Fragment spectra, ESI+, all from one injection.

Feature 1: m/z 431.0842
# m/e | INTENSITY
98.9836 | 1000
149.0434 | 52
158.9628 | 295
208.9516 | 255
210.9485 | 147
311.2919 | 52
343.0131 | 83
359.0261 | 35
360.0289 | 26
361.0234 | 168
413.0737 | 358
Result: Candidate ion formulas, none certain: C15H21N4O7P2+ (87% of fragment height). Neutral losses: H2O to 413.0737. RT 3.3 min.

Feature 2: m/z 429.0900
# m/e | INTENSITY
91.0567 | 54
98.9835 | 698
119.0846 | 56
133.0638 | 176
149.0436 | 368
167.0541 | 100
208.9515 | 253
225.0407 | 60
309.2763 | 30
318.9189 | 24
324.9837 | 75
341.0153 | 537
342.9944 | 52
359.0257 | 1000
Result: Reads as siloxane background ion. Estimated probability 0.95. RT 3.3 min.

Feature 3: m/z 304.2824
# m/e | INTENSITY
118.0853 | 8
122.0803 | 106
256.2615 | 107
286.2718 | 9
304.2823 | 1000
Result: Tentatively N,N-bis(2-hydroxyethyl)tridecan-1-amine oxide, CCCCCCCCCCCCC[N+]([O-])(CCO)CCO or a related isomer (C17H37NO3, [M+H]+). Class: Organonitrogen compounds. Estimated probability 0.52. RT 3.7 min.
Chance of each structure for C17H37NO3 [M+H]+: N,N-bis(2-hydroxyethyl)tridecan-1-amine oxide, CCCCCCCCCCCCC[N+]([O-])(CCO)CCO, p=39%; not listed, p=61%
Peak assignments: 118.0853 = C5H12NO2+; 122.0803 = C4H12NO3+; 256.2615 = C16H34NO+ loss of CH4O2; 286.2718 = C17H36NO2+ loss of H2O; 304.2823 = precursor

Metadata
Source: Homo sapiens
Mass spectrometer: LTQ Orbitrap Velos
Preparation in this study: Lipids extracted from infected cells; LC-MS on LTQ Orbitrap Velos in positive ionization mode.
This injection: dose: MOI 5; time: 72 h post-infection; method: lipidomics, positive ionization, LTQ Orbitrap Velos; material: cells; strain: 2B4; treatment: mock infection
Dataset: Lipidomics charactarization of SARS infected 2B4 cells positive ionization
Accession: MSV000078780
